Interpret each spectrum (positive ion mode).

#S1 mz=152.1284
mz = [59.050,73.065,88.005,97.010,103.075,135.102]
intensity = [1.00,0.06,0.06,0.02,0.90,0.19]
assignment = ["C3H7O+ (C3H11NO2 lost)","C4H9O+ (C2H9NO2 lost)","","","C5H11O2+ (CH7NO lost)","C6H15O3+ (NH3 lost)"]
Interpretation: [M+NH4]+ of C6H14O3, probably Diglyme, COCCOCCOC. tR 104 s.
Possible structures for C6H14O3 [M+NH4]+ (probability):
  Diglyme, COCCOCCOC (82%)
  not listed (18%)

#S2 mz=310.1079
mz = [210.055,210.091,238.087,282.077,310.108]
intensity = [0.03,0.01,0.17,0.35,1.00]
assignment = ["C13H8NO2+","C14H12NO+","C15H12NO2+ (C3H4O2 lost)","C16H12NO4+ (C2H4 lost)","precursor"]
Interpretation: Ion formula probably C18H16NO4+. tR 231 s.

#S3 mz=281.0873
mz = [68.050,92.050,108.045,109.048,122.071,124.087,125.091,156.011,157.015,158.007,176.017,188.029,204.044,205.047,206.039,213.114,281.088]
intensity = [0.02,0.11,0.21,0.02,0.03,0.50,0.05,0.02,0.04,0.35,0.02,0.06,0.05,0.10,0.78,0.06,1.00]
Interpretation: No annotation. tR 239 s.

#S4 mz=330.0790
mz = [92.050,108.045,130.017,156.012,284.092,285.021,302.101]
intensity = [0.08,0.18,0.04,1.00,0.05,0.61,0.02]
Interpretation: Neutral losses: C2H7N to 285.021. Candidate ion formulas, none certain: C9H20N3O6S2+ (89% of fragment height). Top candidate: [M+H]+ of C9H19N3O6S2. Assuming C9H20N3O6S2+: fragments: 285.021 C7H13N2O6S2+, 284.092 C8H18N3O6S+, 156.012 C6H6NO2S+, 108.045 C6H6NO+, 92.050 C6H6N+. tR 305 s.

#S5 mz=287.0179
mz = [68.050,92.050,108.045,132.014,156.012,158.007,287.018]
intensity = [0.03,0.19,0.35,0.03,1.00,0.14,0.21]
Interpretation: No confident match or formula. tR 307 s.

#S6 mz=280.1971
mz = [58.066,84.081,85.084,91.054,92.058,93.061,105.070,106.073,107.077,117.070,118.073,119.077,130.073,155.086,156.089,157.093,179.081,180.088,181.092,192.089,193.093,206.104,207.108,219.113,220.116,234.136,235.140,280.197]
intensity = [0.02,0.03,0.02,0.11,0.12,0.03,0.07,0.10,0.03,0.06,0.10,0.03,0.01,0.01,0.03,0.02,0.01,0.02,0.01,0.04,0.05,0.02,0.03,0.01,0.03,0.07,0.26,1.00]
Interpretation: Neutral losses: C2H7N to 235.140. tR 422 s.

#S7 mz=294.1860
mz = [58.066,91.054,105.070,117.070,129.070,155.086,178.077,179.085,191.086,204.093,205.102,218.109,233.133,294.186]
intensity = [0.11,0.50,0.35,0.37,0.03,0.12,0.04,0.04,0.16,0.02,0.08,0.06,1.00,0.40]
assignment = ["C3H8N+ dimethyliminium","C7H7+ benzyl/tropylium","C8H9+","C9H9+","","C12H11+","","","C15H11+","","C16H13+ from *C=C1c2ccccc2CCc2ccccc21","","C18H17+ from *CCC=C1c2ccccc2CCc2ccccc21","precursor"]
Interpretation: [M+H]+ of C20H23NO, probably Amitriptylinoxide, C[N+](C)([O-])CCC=C1c2ccccc2CCc2ccccc21. tR 438 s.
Possible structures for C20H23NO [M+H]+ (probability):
  Amitriptylinoxide, C[N+](C)([O-])CCC=C1c2ccccc2CCc2ccccc21 (82%)
  not listed (18%)

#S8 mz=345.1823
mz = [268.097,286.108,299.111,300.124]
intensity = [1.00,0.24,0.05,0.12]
assignment = ["C16H14NO3+ (C3H11NO lost)","C16H16NO4+ (C3H9N lost)","","C17H18NO4+ (C2H7N lost)"]
Interpretation: Ion formula probably C19H25N2O4+. tR 557 s.
Possible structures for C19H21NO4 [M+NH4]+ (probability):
  CCCOC(=O)c1cccc(N2C(=O)C3C4CCC(C4)C3C2=O)c1 (12%)
  CC(C)OC(=O)c1cccc(N2C(=O)C3C4CCC(C4)C3C2=O)c1 (8%)
  CC(C)OC(=O)c1cc2cc3c4c(c2oc1=O)CCCN4CCC3 (4%)
  not listed (76%)

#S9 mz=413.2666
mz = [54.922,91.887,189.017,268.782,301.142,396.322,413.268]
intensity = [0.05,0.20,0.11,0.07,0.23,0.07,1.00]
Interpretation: [M+Na]+ of C24H38O4; a weak lead is Dioctyl Phthalate, CCCCCCCCOC(=O)c1ccccc1C(=O)OCCCCCCCC or something close to it. tR 751 s.

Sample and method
Acquired on: Q Exactive
Preparation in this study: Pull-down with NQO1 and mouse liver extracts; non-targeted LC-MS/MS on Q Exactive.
Run type: pooled QC
Data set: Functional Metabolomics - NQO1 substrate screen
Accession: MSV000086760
